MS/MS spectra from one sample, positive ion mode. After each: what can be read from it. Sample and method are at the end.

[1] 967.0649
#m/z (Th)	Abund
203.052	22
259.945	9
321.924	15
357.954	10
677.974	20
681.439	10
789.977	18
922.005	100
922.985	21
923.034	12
Losses from the precursor: C2H7N to 922.005. RT 33 s.

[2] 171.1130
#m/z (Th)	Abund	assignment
84.960	7
110.008	4
126.092	100	C7H12NO+ (loss of CH3NO)
127.095	6
154.086	41	C8H12NO2+ (loss of NH3)
154.122	7
171.110	8
Tentatively Levetiracetam, CCC(C(N)=O)N1CCCC1=O (C8H14N2O2, [M+H]+). A better scan would help confirm this. RT 89 s.
Structure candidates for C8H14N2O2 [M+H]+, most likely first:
Levetiracetam, CCC(C(N)=O)N1CCCC1=O: 0.62
not listed: 0.38

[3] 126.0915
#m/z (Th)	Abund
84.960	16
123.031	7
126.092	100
Ion formula C7H12NO+; adduct and structure open. Possibly formed in the source. RT 91 s.

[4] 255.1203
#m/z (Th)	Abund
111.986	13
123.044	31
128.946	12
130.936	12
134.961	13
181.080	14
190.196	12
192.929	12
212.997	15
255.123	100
Unassigned. RT 123 s.

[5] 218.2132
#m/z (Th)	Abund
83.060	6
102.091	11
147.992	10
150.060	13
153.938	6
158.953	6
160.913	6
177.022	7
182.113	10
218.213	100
Unassigned. RT 181 s.

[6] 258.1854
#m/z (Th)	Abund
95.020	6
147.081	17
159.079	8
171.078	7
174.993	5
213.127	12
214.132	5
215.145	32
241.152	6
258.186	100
Ion formula C17H24NO+; adduct and structure open. RT 204 s.

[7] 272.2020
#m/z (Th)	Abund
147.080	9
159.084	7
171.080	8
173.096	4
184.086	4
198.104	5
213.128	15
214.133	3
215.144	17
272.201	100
Losses from the precursor: C3H9N to 213.128. Formula candidates: C18H26NO+ (37% of fragment height). RT 206 s.

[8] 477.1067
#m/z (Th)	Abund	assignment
255.067	100	C15H12ClN2+
256.068	13
257.064	16
283.063	20	C16H12ClN2O+
284.071	9	C19H10NO2+
285.064	7	C12H14ClN2O4+
301.074	30	C16H14ClN2O2+
302.079	14
303.071	15
304.081	8	C15H14NO6+
[M+H]+ of C22H21ClN2O8; a weak lead is CN1C(=O)C(OC2OC(C(=O)O)C(O)C(O)C2O)N=C(c2ccccc2)c2cc(Cl)ccc21 or something close to it. RT 231 s.
Structure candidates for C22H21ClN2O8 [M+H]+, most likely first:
CN1C(=O)C(OC2OC(C(=O)O)C(O)C(O)C2O)N=C(c2ccccc2)c2cc(Cl)ccc21: 0.69
not listed: 0.31

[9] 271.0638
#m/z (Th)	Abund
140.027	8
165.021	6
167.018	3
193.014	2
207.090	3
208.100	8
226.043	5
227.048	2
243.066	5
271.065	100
Tentative composition C15H12ClN2O+. A better scan would help confirm this. RT 256 s.

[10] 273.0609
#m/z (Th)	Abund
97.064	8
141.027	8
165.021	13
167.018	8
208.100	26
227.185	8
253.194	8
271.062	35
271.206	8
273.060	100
Not annotated. RT 258 s.

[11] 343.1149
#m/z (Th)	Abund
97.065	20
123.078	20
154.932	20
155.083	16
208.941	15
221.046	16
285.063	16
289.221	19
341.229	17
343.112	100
Low-mass fragments fit 97.065 C6H9O+. RT 290 s.

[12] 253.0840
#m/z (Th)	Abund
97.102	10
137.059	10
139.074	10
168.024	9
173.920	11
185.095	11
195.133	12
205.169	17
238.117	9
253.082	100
Ion formula C14H14NaO3+; adduct and structure open. This ion alone may not settle the call. RT 300 s.

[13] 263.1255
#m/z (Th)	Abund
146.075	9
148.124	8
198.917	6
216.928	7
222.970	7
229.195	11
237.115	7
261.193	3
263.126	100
Tentative composition C13H20NaO4+. This ion alone may not settle the call. RT 340 s.

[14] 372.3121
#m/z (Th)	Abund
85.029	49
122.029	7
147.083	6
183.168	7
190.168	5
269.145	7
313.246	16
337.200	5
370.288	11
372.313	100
Low-mass fragments fit 85.029 C4H5O2+. RT 407 s.

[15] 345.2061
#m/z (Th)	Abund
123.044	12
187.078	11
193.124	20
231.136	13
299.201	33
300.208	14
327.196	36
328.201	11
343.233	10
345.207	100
Tentatively 11-Nor-9-carboxy-.DELTA.9-THC, CCCCCc1cc(O)c2c(c1)OC(C)(C)C1CCC(C(=O)O)=CC21 (C21H28O4, [M+H]+). RT 449 s.

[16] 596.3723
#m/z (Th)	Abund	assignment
86.096	8	C5H12N+
104.106	69
105.109	9
184.074	81	C5H15NO4P+
240.021	9
296.707	7
431.836	8
583.032	7
594.355	17
596.373	100	C32H55NO7P+ precursor
Tentatively the lipid LPC 24:6 (C32H54NO7P, [M+H]+). RT 458 s.

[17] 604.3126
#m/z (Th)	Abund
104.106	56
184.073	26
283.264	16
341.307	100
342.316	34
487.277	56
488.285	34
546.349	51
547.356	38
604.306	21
Low-mass fragments fit 104.106 C5H14NO+. RT 494 s.

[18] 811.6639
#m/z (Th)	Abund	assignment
125.001	7	C2H6O4P+
184.074	100	C5H15NO4P+
185.073	9
807.575	11
808.576	7
811.667	8	C47H92N2O6P+ precursor
Tentatively the lipid SM 42:3;O2 (C47H91N2O6P, [M+H]+). RT 498 s.

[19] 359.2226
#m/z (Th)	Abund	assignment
187.083	6
193.123	8	C12H17O2+
235.179	5
299.200	33	C20H27O2+ (loss of C2H4O2)
300.202	9
327.195	80	C21H27O3+ (loss of CH4O)
328.201	24
329.203	5
357.240	33
359.222	100	C22H31O4+ precursor
Ion formula C22H31O4+; adduct and structure open. A better scan would help confirm this. RT 517 s.
Structure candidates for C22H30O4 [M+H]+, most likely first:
COC(=O)C1(C)CCCC2(C)c3ccc(C(C)C)c(OC)c3C(=O)CC12: 0.12
C=C1CCC2C(C)(C(=O)OC)CCCC2(C)C1CCc1ccoc1C=O: 0.05
CC(=O)OCC1(C)CCCC2(C)c3cc(O)c(C(C)C)cc3C(=O)CC12: 0.04
not listed: 0.79

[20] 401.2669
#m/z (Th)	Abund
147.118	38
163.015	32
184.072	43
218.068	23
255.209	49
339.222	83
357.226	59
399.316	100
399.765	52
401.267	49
Losses from the precursor: C6H10O4 to 255.209. Low-mass fragments fit 147.118 C11H15+. RT 534 s.

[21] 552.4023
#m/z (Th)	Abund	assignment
116.072	10
117.077	7
184.075	100	C12H10NO+
185.073	9
261.165	8
399.805	8
414.762	9
441.278	9
527.996	9
552.402	51	C28H59NO7P+ precursor
Ion C28H59NO7P+, likely [M+H]+ of C28H58NO7P; structure open. Class: Glycerophospholipids. RT 538 s.

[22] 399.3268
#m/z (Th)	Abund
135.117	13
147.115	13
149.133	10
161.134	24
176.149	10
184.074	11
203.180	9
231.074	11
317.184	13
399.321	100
Low-mass fragments fit 149.133 C11H17+, 135.117 C10H15+. RT 540 s.

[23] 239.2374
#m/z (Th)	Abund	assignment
82.070	11
83.086	11	C6H11+
85.101	15	C6H13+
86.069	14
95.086	100	C7H11+
97.101	19	C7H13+
109.103	22
121.099	11
181.145	12
239.237	60	C16H31O+ precursor
Ion C16H31O+, likely [M+H]+ of C16H30O; structure open. RT 562 s.
Structure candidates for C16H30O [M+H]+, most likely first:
Muscone, CC1CCCCCCCCCCCCC(=O)C1: 0.32
Hexadec-8-en-2-one, CCCCCCCC=CCCCCCC(C)=O: 0.12
Hexadec-10-en-2-one, CCCCCC=CCCCCCCCC(C)=O: 0.10
13-Methylpentadec-8-en-2-one, CCC(C)CCCC=CCCCCCC(C)=O: 0.09
not listed: 0.37

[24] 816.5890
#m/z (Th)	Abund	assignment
86.097	5	C5H12N+
125.000	5	C2H6O4P+
184.074	100	C5H15NO4P+
185.078	8
812.614	13
813.620	15
813.682	5
814.629	4
816.591	9	C48H83NO7P+ precursor
Tentative composition C48H83NO7P+. This ion alone may not settle the call. RT 759 s.

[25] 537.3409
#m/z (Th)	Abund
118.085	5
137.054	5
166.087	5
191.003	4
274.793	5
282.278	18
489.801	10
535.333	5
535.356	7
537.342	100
Tentative composition C28H50NaO8+. The call may need more than this one scan. RT 795 s.

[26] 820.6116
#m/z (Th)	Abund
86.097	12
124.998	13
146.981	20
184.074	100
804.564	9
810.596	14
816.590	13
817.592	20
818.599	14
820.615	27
Tentative composition C48H85NO7P+. What was isolated is the M+2 isotope of that ion. RT 826 s.

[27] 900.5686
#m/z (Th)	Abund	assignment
86.096	55	C5H12N+
146.982	100	C2H5NaO4P+
184.074	39
305.978	69	C10H6NNaO7P+
773.522	23
782.579	39
832.583	87
833.612	25
898.690	24
900.581	58	C49H84NNaO10P+ precursor
Tentative composition C49H84NNaO10P+. This ion alone may not settle the call. RT 844 s.

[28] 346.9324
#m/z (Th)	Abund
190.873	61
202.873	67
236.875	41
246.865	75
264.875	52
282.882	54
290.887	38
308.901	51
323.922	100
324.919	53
Likely inorganic or metal-containing ion. RT 898 s.

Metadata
Source: Homo sapiens
Acquired on: maXis 4G
Preparation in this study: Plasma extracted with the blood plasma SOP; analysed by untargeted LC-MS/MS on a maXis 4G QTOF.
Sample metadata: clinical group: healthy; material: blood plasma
Project: Nobel twin study blood plasma
Tags: blood, serum, twins, NAFLD, Cirrhosis
MassIVE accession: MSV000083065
